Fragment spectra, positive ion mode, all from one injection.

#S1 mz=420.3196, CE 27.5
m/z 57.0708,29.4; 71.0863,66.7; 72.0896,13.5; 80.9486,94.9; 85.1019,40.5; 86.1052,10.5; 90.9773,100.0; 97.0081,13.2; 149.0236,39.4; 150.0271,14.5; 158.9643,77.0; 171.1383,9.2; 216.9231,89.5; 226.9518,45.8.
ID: Ion formula C26H43O4+; adduct and structure open. The selected precursor is its M+1 isotope peak. It comes off at 398 s.

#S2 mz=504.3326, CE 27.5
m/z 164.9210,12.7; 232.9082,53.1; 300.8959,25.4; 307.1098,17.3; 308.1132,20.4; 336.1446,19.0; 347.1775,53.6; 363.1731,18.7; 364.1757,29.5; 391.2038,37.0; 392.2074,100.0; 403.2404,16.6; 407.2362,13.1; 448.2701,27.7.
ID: Ion formula C30H48O4P+; adduct and structure open. The selected precursor is its M+1 isotope peak. The spectrum may be mixed. It comes off at 399 s.

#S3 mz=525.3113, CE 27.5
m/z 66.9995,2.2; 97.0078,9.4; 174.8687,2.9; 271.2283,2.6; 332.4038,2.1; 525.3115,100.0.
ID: Ion formula C30H47NaO4P+; adduct and structure open. Another ion of the same compound would help confirm this. It comes off at 399 s.

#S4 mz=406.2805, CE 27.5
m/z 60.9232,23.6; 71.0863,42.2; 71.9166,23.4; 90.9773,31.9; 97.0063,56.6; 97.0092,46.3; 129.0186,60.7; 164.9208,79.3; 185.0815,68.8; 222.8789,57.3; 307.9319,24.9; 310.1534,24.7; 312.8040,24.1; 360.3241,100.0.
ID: Ion formula probably C20H40NO7+. Some main peaks are unassigned, so the spectrum may be mixed. It comes off at 399 s.

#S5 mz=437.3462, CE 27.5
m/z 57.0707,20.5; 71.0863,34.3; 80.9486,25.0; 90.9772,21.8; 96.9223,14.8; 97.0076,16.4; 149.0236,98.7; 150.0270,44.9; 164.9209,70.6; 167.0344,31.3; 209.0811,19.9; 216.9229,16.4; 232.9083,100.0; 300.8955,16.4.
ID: Ion formula C26H46NO4+; adduct and structure open. The selected precursor is its M+1 isotope peak. It comes off at 400 s.

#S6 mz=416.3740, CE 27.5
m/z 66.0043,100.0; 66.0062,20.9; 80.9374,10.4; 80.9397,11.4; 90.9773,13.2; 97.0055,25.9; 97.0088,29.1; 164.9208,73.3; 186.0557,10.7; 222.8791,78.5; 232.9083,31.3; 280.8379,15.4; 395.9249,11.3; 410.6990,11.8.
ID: Ion formula probably C24H50NO4+. This scan alone may not settle the call. Some main peaks are unassigned, so the spectrum may be mixed. It comes off at 401 s.

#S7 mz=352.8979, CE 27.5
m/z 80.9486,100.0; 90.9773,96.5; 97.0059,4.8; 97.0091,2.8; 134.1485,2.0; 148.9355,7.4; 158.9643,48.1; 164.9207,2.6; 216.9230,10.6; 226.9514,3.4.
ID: Likely inorganic or metal-containing ion. It comes off at 401 s.

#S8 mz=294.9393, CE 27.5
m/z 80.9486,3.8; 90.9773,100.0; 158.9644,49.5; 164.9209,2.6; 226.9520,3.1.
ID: Likely inorganic or metal-containing ion. It comes off at 403 s.

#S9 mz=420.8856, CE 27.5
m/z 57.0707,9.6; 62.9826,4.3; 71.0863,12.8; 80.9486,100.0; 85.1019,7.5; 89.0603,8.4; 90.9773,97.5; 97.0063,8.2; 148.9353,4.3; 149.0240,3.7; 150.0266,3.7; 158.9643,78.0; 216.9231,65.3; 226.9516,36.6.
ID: Likely inorganic or metal-containing ion. It comes off at 403 s.

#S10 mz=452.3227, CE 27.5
m/z 89.0603,100.0 C4H9O2+; 97.0088,9.0; 107.0706,15.3 C4H11O3+; 133.0861,43.1 C6H13O3+; 145.1225,65.8 C8H17O2+ (piece *CCOCCOCCCC); 149.1174,16.0 C7H17O3+; 155.0704,60.4 C8H11O3+; 157.0863,11.0 C8H13O3+; 163.1331,83.6 C8H19O3+ (piece *OCCOCCOCCCC); 217.1073,22.8 C10H17O5+; 239.1495,23.9 C10H23O6+; 255.1603,16.7; 261.1339,8.9; 317.1964,29.6.
ID: [M+NH4]+ of C22H42O8, probably Bis[2-(2-butoxyethoxy)ethyl] hexandioate, CCCCOCCOCCOC(=O)CCCCC(=O)OCCOCCOCCCC. It comes off at 403 s.
Possible structures for C22H42O8 [M+NH4]+ (probability): Bis[2-(2-butoxyethoxy)ethyl] hexandioate, CCCCOCCOCCOC(=O)CCCCC(=O)OCCOCCOCCCC, p=0.71 | none of these, p=0.29

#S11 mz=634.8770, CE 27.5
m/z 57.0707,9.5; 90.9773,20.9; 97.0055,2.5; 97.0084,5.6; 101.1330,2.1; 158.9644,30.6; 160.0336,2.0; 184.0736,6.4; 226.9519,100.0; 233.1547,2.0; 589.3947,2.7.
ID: Likely inorganic or metal-containing ion. It comes off at 404 s.

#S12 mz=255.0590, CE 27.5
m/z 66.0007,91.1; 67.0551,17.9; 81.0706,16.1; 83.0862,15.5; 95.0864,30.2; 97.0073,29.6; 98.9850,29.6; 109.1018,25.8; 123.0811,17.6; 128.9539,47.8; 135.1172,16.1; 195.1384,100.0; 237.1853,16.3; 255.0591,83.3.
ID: Not annotated. The spectrum may be mixed. It comes off at 405 s.

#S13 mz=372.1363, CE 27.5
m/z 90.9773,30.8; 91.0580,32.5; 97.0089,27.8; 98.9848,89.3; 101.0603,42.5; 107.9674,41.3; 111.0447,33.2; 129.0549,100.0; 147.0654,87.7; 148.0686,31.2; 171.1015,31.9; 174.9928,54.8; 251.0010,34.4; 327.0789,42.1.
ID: Neutral losses: C2H7N to 327.0789. Small ions: 171.1015 C9H15O3+, 147.0654 C6H11O4+, 129.0549 C6H9O3+, 111.0447 C6H7O2+, 101.0603 C5H9O2+. The spectrum may be mixed. It comes off at 405 s.

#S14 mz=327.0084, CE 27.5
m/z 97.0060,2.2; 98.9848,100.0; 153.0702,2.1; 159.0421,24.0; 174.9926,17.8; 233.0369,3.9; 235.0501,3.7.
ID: Ion formula probably C9H19Cl3O4P+. It comes off at 406 s.

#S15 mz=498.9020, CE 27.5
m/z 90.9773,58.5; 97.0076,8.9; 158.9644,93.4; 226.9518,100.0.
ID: Likely salt cluster ion: C7H3O10F6Na6+. It comes off at 406 s.

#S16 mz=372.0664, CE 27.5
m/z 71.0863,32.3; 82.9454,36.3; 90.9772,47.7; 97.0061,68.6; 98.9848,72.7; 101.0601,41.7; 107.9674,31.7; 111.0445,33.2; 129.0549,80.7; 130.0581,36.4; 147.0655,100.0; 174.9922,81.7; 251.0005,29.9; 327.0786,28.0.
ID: Small ions: 147.0655 C6H11O4+, 129.0549 C6H9O3+, 111.0445 C6H7O2+, 101.0601 C5H9O2+. The spectrum may be mixed. It comes off at 407 s.

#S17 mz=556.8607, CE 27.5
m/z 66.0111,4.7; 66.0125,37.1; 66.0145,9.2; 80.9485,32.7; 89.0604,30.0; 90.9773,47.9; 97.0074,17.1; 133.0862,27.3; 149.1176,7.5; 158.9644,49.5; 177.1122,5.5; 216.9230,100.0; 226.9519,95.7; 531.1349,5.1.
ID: Likely inorganic or metal-containing ion. It comes off at 407 s.

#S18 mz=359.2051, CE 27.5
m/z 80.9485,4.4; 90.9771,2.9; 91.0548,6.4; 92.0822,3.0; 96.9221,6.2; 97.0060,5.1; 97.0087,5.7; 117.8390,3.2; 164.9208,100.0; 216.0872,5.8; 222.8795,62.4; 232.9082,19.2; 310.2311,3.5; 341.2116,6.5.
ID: Ion formula probably C21H28NO4+. The selected precursor is its M+1 isotope peak. The spectrum may be mixed. It comes off at 407 s.

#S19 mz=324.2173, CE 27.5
m/z 57.0707,25.3 C4H9+; 59.0500,8.0 C3H7O+; 80.9486,8.2; 87.0447,8.0 C4H7O2+; 97.0063,25.2; 97.0096,14.6; 120.0034,7.2; 149.0237,100.0 C8H5O3+ (C10H25NO lost); 180.8948,8.8; 191.0706,8.4; 209.0814,15.9 C11H13O4+ (C7H17N lost); 276.8183,7.2; 277.9634,9.3; 317.3948,7.6.
ID: Likely formula C18H26O4 ([M+NH4]+, ion C18H30NO4+). Likely class: Benzene and substituted derivatives. This scan alone may not settle the call. It comes off at 409 s.

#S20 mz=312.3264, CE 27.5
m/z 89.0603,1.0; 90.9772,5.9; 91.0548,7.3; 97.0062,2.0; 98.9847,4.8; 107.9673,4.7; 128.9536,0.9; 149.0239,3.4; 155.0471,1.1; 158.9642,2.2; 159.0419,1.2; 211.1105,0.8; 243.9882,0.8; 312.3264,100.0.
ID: Ion formula probably C20H42NO+. This scan alone may not settle the call. The spectrum may be mixed. It comes off at 409 s.

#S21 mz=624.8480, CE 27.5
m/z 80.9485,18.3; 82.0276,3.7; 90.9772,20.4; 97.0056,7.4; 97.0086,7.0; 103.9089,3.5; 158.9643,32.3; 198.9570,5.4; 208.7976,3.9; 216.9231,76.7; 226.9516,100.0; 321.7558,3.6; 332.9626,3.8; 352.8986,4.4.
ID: Likely inorganic or metal-containing ion. It comes off at 410 s.

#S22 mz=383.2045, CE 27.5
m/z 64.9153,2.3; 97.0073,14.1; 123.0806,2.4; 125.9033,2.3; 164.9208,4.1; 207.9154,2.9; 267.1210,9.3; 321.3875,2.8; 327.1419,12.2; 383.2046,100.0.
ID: Ion formula C18H32NaO7+; adduct and structure open. This scan alone may not settle the call. It comes off at 412 s.

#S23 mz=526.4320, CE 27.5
m/z 65.8948,54.3; 65.8967,14.9; 89.0604,84.8; 97.0060,17.6; 97.0092,11.2; 120.0740,5.8; 128.9539,21.3; 133.0863,100.0; 149.1176,17.3 C7H17O3+; 164.9208,8.3; 177.1123,24.0; 304.6658,5.8; 327.2019,8.8 C14H31O8+ (C13H29N lost); 470.4705,6.0.
ID: Ion formula probably C27H60NO8+. The call may need more than this one scan. It comes off at 413 s.
Possible structures for C27H56O8 [M+NH4]+ (probability): CCCCCCCCCCCCCOCCOCCOCCOCCOCCOCCOCCO, p=0.28 | CC(C)CCCCCCCCCCOCCOCCOCCOCCOCCOCCOCCO, p=0.03 | none of these, p=0.69

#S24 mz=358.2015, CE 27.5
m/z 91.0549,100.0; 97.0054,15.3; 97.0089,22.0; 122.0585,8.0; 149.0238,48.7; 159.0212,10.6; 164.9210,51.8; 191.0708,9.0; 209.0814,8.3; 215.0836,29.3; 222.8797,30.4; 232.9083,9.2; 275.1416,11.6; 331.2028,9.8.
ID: Ion formula probably C21H28NO4+. This scan alone may not settle the call. It comes off at 413 s.

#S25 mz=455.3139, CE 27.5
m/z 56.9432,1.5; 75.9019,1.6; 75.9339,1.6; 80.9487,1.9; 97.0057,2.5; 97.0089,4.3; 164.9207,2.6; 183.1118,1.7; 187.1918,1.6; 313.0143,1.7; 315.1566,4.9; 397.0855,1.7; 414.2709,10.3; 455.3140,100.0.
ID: Ion formula probably C27H44NaO4+. This scan alone may not settle the call. It comes off at 414 s.

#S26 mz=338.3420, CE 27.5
m/z 57.0708,54.2 C4H9+; 69.0707,50.2 C5H9+; 71.0864,55.5 C5H11+; 81.0706,39.1 C6H9+; 83.0863,92.7 C6H11+; 95.0862,63.8 C7H11+; 97.1018,88.9 C7H13+; 109.1016,43.1 C8H13+; 111.1174,53.9 C8H15+; 114.0918,37.5 C6H12NO+; 135.1174,47.2 C10H15+; 303.3053,56.6 C22H39+ (H2O + NH3 lost); 321.3159,58.3 C22H41O+ (NH3 lost); 338.3427,100.0 precursor.
ID: Likely formula C22H43NO ([M+H]+, ion C22H44NO+). It comes off at 414 s.

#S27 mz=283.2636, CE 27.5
m/z 57.0708,23.5 C4H9+; 65.9505,68.4; 69.0707,30.9 C5H9+; 81.0706,33.4 C6H9+; 83.0863,38.2 C6H11+; 89.0605,34.4; 95.0862,56.9 C7H11+ (C11H24O2 lost); 97.0079,18.9; 109.1016,24.3 C8H13+ (C10H22O2 lost); 121.1018,18.8 C9H13+ (C9H22O2 lost); 123.1174,18.7 C9H15+ (C9H20O2 lost); 135.1171,23.7 C10H15+ (C8H20O2 lost); 164.9209,46.5; 283.2638,100.0 precursor.
ID: Likely formula C18H34O2 ([M+H]+, ion C18H35O2+). It comes off at 415 s.

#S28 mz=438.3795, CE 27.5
m/z 71.0862,17.1 C5H11+; 80.9486,15.2; 89.0604,96.9; 90.9772,17.7; 97.0067,11.0; 133.0863,100.0; 149.0237,14.6; 149.1175,24.2 C7H17O3+; 150.0269,9.8; 158.9644,11.1; 164.9209,10.4; 177.1125,17.3; 195.1230,12.0 C8H19O5+; 239.1496,70.5 C10H23O6+ (C13H29N lost).
ID: Likely formula C23H48O6 ([M+NH4]+, ion C23H52NO6+). It comes off at 418 s.
Possible structures for C23H48O6 [M+NH4]+ (probability): 2-[2-[2-[2-(2-tridecoxyethoxy)ethoxy]ethoxy]ethoxy]ethanol, CCCCCCCCCCCCCOCCOCCOCCOCCOCCO, p=0.13 | CCCCCCCCCCCC(C)OCCOCCOCCOCCOCCO (in silico), p=0.08 | CCCCCCCC(CCCCC)OCCOCCOCCOCCOCCO, p=0.03 | none of these, p=0.76

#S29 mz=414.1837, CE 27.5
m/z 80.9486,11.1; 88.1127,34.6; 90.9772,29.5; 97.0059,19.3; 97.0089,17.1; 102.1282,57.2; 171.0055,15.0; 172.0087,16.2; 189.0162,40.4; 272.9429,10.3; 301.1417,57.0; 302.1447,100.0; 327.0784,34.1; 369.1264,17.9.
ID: Small ions: 102.1282 C6H16N+, 88.1127 C5H14N+. The spectrum may be mixed. It comes off at 418 s.

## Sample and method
Species: Homo sapiens
Instrument: Thermo Q Exactive Orbitrap
Preparation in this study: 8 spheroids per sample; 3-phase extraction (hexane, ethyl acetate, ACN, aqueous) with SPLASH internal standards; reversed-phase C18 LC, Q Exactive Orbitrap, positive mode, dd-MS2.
Treatment: adipogenic differentiation cocktail
Strain: TERT-hWA
Time: day 12
Material: Adipocyte spheroids
Method: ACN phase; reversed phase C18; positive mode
Extract: ACN phase
Title: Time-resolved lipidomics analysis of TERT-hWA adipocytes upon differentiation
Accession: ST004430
